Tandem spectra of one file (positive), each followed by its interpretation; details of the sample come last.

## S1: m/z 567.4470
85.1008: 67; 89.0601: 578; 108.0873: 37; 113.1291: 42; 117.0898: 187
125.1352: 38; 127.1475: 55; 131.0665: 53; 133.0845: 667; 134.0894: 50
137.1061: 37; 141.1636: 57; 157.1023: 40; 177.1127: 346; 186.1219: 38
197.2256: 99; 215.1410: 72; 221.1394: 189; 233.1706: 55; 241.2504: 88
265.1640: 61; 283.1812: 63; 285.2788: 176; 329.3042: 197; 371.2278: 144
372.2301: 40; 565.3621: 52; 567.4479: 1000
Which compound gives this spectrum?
C30H63O9+; most likely C30H62O9 as [M+H]+. No structure assigned. This scan alone may not settle the call. Confidence 0.77. Retention 7.1 min.
Possible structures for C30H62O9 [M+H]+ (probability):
  CCCCCCCCCCCCCCOCCOCCOCCOCCOCCOCCOCCOCCO: 32%
  not listed: 68%
Peak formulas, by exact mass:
  567.4479 = C30H63O9+ (precursor)
  371.2278 = C16H35O9+
  329.3042 = C20H41O3+
  285.2788 = C18H37O2+
  265.1640 = C12H25O6+
  197.2256 = C14H29+
  177.1127 = C8H17O4+
  141.1636 = C10H21+
  127.1475 = C9H19+
  89.0601 = C4H9O2+
  85.1008 = C6H13+

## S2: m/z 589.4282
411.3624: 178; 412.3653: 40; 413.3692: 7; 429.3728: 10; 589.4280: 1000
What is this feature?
Best ion formula, uncertain: C30H62NaO9+. Another ion of the same compound would help confirm this. Retention 7.1 min.

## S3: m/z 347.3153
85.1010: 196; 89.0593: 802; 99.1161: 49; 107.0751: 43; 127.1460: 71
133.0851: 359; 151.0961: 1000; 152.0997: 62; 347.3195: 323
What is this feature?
[M+H]+ of C20H42O4; probably 2-[2-(2-tetradecoxyethoxy)ethoxy]ethanol, CCCCCCCCCCCCCCOCCOCCOCCO or a near isomer. Confidence 0.71. Retention 7.2 min.
Possible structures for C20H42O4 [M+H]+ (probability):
  2-[2-(2-tetradecoxyethoxy)ethoxy]ethanol, CCCCCCCCCCCCCCOCCOCCOCCO: 71%
  not listed: 29%
Peak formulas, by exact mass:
  151.0961 = C6H15O4+
  99.1161 = C7H15+
  85.1010 = C6H13+

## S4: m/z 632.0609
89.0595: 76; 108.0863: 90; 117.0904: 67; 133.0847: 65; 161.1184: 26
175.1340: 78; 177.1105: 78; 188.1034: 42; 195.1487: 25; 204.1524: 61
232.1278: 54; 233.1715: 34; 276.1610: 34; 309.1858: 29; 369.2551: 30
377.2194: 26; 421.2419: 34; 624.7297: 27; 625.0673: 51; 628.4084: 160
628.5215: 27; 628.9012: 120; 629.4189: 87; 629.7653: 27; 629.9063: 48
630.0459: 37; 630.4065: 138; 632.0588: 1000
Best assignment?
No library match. No confident formula. Low-mass fragments fit 89.0595 C4H9O2+. Retention 7.2 min.

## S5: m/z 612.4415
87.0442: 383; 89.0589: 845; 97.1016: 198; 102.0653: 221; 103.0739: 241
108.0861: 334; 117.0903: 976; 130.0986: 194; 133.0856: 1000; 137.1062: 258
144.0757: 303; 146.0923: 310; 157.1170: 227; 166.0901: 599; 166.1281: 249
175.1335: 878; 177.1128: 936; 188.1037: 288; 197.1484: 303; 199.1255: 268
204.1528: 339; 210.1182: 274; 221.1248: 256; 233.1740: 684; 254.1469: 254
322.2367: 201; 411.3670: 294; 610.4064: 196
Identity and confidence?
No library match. No confident formula. Low-mass fragments fit 146.0923 C5H12N3O2+, 133.0856 C6H13O3+, 102.0653 C3H8N3O+, 97.1016 C7H13+, 89.0589 C4H9O2+, 87.0442 C4H7O2+. Retention 7.2 min.

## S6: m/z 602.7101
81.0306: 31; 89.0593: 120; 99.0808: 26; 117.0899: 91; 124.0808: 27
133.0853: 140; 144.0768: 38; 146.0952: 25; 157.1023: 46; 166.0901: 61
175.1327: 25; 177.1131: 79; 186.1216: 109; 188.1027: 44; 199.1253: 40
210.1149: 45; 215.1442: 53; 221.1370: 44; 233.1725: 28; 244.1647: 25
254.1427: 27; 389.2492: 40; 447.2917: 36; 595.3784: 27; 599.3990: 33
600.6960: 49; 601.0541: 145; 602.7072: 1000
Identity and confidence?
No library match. No confident formula. Low-mass fragments fit 99.0808 C6H11O+, 89.0593 C4H9O2+. Retention 7.2 min.

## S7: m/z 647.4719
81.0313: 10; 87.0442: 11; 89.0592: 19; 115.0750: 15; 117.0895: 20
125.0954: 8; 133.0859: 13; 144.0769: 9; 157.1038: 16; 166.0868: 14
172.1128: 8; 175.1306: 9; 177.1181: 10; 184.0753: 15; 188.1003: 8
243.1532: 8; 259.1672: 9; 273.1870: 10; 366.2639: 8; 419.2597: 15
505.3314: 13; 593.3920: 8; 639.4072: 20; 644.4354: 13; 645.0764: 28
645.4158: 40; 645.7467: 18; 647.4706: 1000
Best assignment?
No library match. No confident formula. Low-mass fragments fit 133.0859 C6H13O3+, 115.0750 C6H11O2+, 89.0592 C4H9O2+, 87.0442 C4H7O2+. Retention 7.2 min.

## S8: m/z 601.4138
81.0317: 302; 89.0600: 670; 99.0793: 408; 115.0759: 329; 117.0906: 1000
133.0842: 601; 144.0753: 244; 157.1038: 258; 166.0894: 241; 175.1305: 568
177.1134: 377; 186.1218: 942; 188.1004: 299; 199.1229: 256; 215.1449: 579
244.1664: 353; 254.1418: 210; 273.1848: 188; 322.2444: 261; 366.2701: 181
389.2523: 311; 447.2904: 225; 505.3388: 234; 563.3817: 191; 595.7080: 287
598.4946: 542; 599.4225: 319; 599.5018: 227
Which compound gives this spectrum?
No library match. No confident formula. Low-mass fragments fit 115.0759 C6H11O2+, 89.0600 C4H9O2+. Retention 7.2 min.

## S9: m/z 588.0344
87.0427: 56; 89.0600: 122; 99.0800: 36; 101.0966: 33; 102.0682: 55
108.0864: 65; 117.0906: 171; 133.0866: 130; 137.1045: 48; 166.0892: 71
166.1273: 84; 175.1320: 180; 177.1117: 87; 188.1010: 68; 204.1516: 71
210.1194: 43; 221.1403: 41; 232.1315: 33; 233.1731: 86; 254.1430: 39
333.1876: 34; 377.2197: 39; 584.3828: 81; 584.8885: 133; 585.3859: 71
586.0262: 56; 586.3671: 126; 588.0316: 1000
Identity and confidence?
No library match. No confident formula. Low-mass fragments fit 101.0966 C6H13O+, 89.0600 C4H9O2+. Retention 7.2 min.

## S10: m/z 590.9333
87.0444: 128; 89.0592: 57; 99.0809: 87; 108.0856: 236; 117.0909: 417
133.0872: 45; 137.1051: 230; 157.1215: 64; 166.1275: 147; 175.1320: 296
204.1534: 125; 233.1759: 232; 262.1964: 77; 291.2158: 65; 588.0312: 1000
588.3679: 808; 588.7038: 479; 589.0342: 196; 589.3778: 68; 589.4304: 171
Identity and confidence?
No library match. No confident formula. Low-mass fragments fit 117.0909 C6H13O2+, 99.0809 C6H11O+, 89.0592 C4H9O2+, 87.0444 C4H7O2+. Retention 7.3 min.

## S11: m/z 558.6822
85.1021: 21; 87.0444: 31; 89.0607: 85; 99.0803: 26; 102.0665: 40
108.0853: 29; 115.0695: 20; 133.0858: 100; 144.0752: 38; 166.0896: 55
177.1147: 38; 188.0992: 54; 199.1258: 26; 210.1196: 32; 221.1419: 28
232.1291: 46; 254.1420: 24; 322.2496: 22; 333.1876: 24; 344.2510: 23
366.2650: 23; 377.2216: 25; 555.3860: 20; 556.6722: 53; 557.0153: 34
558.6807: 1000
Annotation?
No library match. No confident formula. Low-mass fragments fit 133.0858 C6H13O3+, 99.0803 C6H11O+, 87.0444 C4H7O2+. Retention 7.3 min.

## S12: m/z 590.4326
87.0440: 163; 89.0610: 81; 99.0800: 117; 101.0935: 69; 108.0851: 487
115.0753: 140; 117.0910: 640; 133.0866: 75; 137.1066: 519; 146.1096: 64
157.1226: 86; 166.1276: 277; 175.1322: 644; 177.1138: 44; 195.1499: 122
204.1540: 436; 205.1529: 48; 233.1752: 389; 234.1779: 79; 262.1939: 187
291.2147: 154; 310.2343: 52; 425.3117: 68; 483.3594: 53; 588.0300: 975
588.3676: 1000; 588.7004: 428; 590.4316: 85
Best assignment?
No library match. No confident formula. Low-mass fragments fit 157.1226 C9H17O2+, 137.1066 C8H13N2+, 117.0910 C6H13O2+, 115.0753 C6H11O2+, 87.0440 C4H7O2+. Retention 7.3 min.

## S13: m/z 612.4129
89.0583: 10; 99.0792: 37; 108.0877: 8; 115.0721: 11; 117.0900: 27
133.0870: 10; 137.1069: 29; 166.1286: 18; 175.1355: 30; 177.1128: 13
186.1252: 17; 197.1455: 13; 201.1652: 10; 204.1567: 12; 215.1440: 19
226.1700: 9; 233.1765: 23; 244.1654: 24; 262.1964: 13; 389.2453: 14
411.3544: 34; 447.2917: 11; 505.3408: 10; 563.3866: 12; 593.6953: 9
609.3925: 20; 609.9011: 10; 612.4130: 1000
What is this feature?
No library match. No confident formula. Low-mass fragments fit 137.1069 C8H13N2+. Retention 7.3 min.

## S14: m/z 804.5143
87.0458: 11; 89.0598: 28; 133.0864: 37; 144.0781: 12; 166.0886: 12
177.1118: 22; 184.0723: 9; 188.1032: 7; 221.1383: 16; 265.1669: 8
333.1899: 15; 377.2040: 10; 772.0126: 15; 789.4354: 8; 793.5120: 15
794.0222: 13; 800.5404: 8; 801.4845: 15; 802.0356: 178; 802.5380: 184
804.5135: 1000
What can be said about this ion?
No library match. No confident formula. Low-mass fragments fit 133.0864 C6H13O3+, 89.0598 C4H9O2+. Retention 7.3 min.

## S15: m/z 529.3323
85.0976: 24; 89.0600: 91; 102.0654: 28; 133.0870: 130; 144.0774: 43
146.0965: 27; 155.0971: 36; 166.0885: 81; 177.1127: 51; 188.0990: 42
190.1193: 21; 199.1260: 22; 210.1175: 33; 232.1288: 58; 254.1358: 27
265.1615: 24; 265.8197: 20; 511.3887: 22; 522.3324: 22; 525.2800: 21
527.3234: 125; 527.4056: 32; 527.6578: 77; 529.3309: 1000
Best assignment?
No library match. No confident formula. Low-mass fragments fit 146.0965 C10H12N+, 102.0654 C3H8N3O+, 89.0600 C4H9O2+. Retention 7.3 min.

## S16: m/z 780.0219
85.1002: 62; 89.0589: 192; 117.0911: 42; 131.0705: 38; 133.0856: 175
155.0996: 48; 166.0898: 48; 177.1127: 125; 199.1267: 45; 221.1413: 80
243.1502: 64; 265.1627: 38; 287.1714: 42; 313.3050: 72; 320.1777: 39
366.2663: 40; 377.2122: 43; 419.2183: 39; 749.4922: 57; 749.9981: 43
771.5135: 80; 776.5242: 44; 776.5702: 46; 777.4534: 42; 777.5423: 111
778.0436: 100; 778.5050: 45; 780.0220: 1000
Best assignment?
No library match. No confident formula. Low-mass fragments fit 133.0856 C6H13O3+, 131.0705 C6H11O3+, 117.0911 C6H13O2+, 89.0589 C4H9O2+. Retention 7.3 min.

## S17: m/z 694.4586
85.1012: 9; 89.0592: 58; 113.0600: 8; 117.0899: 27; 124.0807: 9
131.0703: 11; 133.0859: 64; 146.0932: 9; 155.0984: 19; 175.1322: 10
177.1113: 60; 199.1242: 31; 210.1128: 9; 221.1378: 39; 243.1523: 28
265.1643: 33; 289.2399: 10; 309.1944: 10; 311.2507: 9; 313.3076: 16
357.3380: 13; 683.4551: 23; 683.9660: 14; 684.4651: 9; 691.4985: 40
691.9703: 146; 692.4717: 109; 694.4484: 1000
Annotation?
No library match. No confident formula. Low-mass fragments fit 133.0859 C6H13O3+, 131.0703 C6H11O3+, 113.0600 C6H9O2+, 89.0592 C4H9O2+, 85.1012 C6H13+. Retention 7.3 min.

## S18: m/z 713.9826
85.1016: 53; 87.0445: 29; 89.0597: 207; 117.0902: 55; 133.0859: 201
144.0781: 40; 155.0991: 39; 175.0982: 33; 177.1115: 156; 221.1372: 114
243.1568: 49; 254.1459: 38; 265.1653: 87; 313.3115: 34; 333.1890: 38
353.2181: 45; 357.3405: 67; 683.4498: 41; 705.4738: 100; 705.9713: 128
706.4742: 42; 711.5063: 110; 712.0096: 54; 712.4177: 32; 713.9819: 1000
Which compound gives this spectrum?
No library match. No confident formula. Low-mass fragments fit 133.0859 C6H13O3+, 89.0597 C4H9O2+, 87.0445 C4H7O2+, 85.1016 C6H13+. Retention 7.3 min.

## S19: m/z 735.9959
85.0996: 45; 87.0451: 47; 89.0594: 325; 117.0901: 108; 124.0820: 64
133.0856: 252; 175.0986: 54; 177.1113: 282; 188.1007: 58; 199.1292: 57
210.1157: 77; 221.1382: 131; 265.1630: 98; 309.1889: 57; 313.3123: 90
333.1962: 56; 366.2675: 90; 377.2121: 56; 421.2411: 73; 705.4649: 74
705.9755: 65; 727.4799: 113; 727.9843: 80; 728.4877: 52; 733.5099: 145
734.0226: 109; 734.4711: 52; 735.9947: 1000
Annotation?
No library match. No confident formula. Low-mass fragments fit 133.0856 C6H13O3+, 89.0594 C4H9O2+. Retention 7.3 min.
